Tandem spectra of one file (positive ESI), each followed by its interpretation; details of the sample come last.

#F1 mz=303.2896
85.102 16 | 89.059 54 | 104.060 6 | 107.070 100 "C4H11O3+" | 137.062 6 | 148.063 7 | 205.110 7 | 215.143 6 | 252.152 7 | 303.287 9 "C18H39O3+ (precursor)"
Annotation: Ion formula probably C18H39O3+. This scan alone may not settle the call. Confidence 0.77. Retention 7.2 min.
Candidates for C18H38O3 [M+H]+, with the chance of each: 2-(2-tetradecoxyethoxy)ethanol, CCCCCCCCCCCCCCOCCOCCO 0.10; 2-methoxy-3-tetradecoxypropan-1-ol, CCCCCCCCCCCCCCOCC(CO)OC 0.06; 2-(2-tetradecan-4-yloxyethoxy)ethanol, CCCCCCCCCCC(CCC)OCCOCCO 0.05; 2-(2-tetradecan-7-yloxyethoxy)ethanol, CCCCCCCC(CCCCCC)OCCOCCO 0.03; 2-[2-(8-ethyldodecan-6-yloxy)ethoxy]ethanol, CCCCCC(CC(CC)CCCC)OCCOCCO 0.03; none of these 0.73

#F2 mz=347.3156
85.100 13 | 89.059 80 | 99.116 4 | 107.070 8 "C4H11O3+" | 113.131 5 | 127.147 5 "C9H19+" | 133.085 34 | 151.096 100 "C6H15O4+" | 152.099 5 | 347.316 25 "C20H43O4+ (precursor)"
Annotation: [M+H]+ of C20H42O4; probably 2-[2-(2-tetradecoxyethoxy)ethoxy]ethanol, CCCCCCCCCCCCCCOCCOCCOCCO or a near isomer. Class: Organooxygen compounds. Confidence 0.73. Retention 7.2 min.
Candidates for C20H42O4 [M+H]+, with the chance of each: 2-[2-(2-tetradecoxyethoxy)ethoxy]ethanol, CCCCCCCCCCCCCCOCCOCCOCCO 0.73; none of these 0.27

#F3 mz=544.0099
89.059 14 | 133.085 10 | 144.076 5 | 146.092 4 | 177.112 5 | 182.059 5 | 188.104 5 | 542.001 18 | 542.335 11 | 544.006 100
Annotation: Fragments with one fitting formula: 146.092 C5H12N3O2+, 89.059 C4H9O2+. Commonly read as 89.059 (polyethylene glycol unit), though other structures fit. Retention 7.3 min.

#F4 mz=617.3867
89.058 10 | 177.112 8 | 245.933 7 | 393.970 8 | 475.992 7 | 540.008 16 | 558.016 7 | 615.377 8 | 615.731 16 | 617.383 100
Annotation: Ion formula probably C30H58NaO11+. This spectrum alone may not be enough to confirm it. Retention 7.2 min.

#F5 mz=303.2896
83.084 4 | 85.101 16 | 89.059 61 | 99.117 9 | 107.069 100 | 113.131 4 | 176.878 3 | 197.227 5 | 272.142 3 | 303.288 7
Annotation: Ion formula probably C18H39O3+. This scan alone may not settle the call. Retention 7.2 min.

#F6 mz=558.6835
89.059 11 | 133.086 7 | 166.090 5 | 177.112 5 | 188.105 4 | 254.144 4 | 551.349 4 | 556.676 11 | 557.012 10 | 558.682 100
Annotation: Fragments with one fitting formula: 133.086 C6H13O3+. Commonly read as 133.086 (polyethylene glycol unit), though other structures fit. Retention 7.3 min.

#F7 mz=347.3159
85.101 14 "C6H13+" | 89.059 100 | 107.070 7 "C4H11O3+" | 113.132 12 "C8H17+" | 127.147 7 "C9H19+" | 133.085 32 | 151.096 93 "C6H15O4+" | 152.100 9 | 197.225 7 "C14H29+" | 347.315 24 "C20H43O4+ (precursor)"
Annotation: [M+H]+ of C20H42O4; probably 2-[2-(2-tetradecoxyethoxy)ethoxy]ethanol, CCCCCCCCCCCCCCOCCOCCOCCO or a near isomer. Class: Organooxygen compounds. Confidence 0.73. Retention 7.2 min.
Candidates for C20H42O4 [M+H]+, with the chance of each: 2-[2-(2-tetradecoxyethoxy)ethoxy]ethanol, CCCCCCCCCCCCCCOCCOCCOCCO 0.73; none of these 0.27

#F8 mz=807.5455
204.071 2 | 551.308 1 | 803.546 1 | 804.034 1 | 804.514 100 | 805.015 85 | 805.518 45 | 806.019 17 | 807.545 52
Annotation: Ion formula probably C40H80NaO14+. This ion alone may not settle the call. Retention 7.3 min.
